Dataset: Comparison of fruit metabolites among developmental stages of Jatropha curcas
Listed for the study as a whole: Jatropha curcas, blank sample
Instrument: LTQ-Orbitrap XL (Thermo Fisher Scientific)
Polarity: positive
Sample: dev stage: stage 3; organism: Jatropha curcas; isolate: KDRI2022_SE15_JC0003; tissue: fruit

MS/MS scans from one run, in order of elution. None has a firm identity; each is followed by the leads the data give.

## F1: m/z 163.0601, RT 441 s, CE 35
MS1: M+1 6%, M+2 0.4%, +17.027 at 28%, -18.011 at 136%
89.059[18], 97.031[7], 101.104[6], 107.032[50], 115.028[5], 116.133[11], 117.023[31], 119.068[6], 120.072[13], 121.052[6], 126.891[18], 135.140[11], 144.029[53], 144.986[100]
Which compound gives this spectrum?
Ion formula probably C6H11O5+. This ion alone may not settle the call. Some main peaks are unassigned, so the spectrum may be mixed.

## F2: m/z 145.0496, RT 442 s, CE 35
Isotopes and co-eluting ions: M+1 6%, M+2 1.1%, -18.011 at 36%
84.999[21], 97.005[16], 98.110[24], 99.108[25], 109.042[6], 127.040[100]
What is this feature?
Ion formula probably C6H9O4+.
Assigned peaks: 127.040: C6H7O3+ loss of H2O

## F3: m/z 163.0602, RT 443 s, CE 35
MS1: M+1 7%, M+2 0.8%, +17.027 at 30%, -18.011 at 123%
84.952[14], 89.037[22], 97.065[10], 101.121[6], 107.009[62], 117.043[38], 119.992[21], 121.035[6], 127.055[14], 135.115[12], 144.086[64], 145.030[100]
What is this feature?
Ion formula probably C6H11O5+. This ion alone may not settle the call. Some main peaks are unassigned, so the spectrum may be mixed.

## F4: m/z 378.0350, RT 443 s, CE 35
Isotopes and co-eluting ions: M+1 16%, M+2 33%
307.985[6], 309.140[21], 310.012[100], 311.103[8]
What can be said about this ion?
Likely inorganic or metal-containing ion. A better scan would help confirm this.

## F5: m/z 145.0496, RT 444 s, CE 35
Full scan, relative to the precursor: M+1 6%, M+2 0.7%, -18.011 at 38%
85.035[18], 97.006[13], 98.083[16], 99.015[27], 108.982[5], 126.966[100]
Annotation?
Ion formula probably C6H9O4+. A better scan would help confirm this. Some main peaks are unassigned, so the spectrum may be mixed.

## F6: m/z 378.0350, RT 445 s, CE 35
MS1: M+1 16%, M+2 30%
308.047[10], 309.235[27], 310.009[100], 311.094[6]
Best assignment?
Likely inorganic or metal-containing ion. A better scan would help confirm this.

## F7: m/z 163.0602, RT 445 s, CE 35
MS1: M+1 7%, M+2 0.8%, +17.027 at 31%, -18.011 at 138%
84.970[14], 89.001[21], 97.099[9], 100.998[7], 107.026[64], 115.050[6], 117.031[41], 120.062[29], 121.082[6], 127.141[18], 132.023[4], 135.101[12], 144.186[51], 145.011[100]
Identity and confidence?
Ion formula probably C6H11O5+. This ion alone may not settle the call. Some main peaks are unassigned, so the spectrum may be mixed.

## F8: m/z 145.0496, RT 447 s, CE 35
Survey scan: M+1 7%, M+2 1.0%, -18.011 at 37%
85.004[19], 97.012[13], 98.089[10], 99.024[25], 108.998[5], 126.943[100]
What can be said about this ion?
Ion formula probably C6H9O4+. A better scan would help confirm this. Some main peaks are unassigned, so the spectrum may be mixed.

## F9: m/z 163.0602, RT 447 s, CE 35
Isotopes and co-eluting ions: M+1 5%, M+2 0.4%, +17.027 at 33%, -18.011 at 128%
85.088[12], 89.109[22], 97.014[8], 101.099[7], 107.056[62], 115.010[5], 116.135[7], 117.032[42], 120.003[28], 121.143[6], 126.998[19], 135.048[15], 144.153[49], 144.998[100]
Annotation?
Ion formula probably C6H11O5+. This ion alone may not settle the call. Some main peaks are unassigned, so the spectrum may be mixed.

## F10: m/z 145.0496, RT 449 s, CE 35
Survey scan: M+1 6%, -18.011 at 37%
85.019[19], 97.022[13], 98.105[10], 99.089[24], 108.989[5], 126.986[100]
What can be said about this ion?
Ion formula probably C6H9O4+. Some main peaks are unassigned, so the spectrum may be mixed.

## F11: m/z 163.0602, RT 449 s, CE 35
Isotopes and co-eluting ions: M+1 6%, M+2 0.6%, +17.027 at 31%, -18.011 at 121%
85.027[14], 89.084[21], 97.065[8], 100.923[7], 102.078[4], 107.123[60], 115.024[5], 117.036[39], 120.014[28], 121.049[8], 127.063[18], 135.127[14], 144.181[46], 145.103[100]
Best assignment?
Ion formula probably C6H11O5+. This ion alone may not settle the call. Some main peaks are unassigned, so the spectrum may be mixed.

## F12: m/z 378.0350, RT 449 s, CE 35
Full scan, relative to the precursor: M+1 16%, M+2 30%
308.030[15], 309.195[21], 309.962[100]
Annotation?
Likely inorganic or metal-containing ion. A better scan would help confirm this.

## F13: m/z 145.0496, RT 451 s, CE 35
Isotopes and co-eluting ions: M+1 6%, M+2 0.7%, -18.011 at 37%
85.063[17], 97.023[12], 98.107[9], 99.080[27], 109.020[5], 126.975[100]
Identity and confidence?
Ion formula probably C6H9O4+. Some main peaks are unassigned, so the spectrum may be mixed.

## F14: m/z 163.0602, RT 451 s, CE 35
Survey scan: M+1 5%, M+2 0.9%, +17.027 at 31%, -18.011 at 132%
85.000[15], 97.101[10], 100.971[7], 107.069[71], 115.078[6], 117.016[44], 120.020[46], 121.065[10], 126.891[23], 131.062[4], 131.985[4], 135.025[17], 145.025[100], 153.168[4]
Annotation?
Ion formula probably C6H11O5+. This ion alone may not settle the call. Some main peaks are unassigned, so the spectrum may be mixed.

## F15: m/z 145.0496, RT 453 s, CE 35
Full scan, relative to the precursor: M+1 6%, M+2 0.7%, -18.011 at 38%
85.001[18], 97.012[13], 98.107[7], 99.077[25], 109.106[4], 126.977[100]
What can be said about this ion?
Ion formula probably C6H9O4+. A better scan would help confirm this. Some main peaks are unassigned, so the spectrum may be mixed.

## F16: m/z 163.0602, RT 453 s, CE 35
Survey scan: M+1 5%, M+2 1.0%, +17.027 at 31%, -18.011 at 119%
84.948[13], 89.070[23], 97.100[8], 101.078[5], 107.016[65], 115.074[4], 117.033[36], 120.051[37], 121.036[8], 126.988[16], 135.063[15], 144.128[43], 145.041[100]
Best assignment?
Ion formula probably C6H11O5+. This ion alone may not settle the call. Some main peaks are unassigned, so the spectrum may be mixed.

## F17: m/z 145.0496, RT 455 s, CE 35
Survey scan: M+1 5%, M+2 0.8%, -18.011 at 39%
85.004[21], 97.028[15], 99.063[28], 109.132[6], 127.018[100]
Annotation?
Ion formula probably C6H9O4+. A better scan would help confirm this. Some main peaks are unassigned, so the spectrum may be mixed.

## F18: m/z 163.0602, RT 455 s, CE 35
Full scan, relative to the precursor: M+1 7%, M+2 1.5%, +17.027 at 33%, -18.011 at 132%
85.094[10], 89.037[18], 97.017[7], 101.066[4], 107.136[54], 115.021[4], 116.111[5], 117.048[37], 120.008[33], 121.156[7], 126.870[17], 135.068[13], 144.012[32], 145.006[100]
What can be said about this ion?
Ion formula probably C6H11O5+. This ion alone may not settle the call. Some main peaks are unassigned, so the spectrum may be mixed.

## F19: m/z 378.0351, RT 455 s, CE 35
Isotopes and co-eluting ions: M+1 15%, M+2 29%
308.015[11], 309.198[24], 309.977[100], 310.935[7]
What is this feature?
Likely inorganic or metal-containing ion. A better scan would help confirm this.

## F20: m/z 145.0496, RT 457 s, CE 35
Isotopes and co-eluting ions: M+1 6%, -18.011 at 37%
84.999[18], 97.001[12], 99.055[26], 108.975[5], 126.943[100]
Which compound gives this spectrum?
Ion formula probably C6H9O4+. A better scan would help confirm this. Some main peaks are unassigned, so the spectrum may be mixed.

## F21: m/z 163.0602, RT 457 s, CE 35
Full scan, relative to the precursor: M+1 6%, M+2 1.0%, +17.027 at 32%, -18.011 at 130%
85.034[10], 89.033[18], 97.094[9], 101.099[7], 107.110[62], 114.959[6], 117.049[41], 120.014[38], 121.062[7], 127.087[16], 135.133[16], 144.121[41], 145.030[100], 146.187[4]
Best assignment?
Ion formula probably C6H11O5+. This ion alone may not settle the call. Some main peaks are unassigned, so the spectrum may be mixed.

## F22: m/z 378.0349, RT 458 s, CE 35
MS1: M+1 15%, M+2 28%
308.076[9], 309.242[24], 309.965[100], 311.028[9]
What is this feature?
Likely inorganic or metal-containing ion. A better scan would help confirm this.

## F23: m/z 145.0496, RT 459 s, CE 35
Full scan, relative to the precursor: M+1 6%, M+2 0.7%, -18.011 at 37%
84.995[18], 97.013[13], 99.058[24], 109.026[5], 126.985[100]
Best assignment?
Ion formula probably C6H9O4+. Some main peaks are unassigned, so the spectrum may be mixed.

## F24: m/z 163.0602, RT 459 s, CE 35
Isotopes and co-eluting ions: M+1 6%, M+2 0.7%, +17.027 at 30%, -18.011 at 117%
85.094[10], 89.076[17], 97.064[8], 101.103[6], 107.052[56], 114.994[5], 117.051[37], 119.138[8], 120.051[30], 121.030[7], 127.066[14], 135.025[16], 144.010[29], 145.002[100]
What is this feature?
The ion is C6H11O5+. This ion alone may not settle the call. Some main peaks are unassigned, so the spectrum may be mixed.

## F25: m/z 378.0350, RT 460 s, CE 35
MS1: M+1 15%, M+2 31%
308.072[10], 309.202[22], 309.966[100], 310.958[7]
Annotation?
Likely inorganic or metal-containing ion. A better scan would help confirm this.

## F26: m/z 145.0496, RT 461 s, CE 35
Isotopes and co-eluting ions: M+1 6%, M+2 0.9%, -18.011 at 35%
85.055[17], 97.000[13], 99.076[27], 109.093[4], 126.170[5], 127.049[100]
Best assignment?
Ion formula probably C6H9O4+. A better scan would help confirm this. Some main peaks are unassigned, so the spectrum may be mixed.

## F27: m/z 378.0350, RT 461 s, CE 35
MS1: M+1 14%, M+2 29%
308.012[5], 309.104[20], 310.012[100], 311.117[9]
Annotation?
Likely inorganic or metal-containing ion. A better scan would help confirm this.

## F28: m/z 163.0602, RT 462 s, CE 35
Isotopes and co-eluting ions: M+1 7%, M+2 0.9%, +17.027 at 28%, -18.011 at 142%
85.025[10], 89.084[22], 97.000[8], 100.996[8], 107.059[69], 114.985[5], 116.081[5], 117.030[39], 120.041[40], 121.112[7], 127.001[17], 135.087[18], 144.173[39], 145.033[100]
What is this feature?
Ion formula probably C6H11O5+. This ion alone may not settle the call. Some main peaks are unassigned, so the spectrum may be mixed.

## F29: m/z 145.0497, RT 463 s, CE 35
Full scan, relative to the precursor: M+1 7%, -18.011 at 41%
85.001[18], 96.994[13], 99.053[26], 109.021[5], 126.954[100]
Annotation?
Ion formula probably C6H9O4+. A better scan would help confirm this. Some main peaks are unassigned, so the spectrum may be mixed.
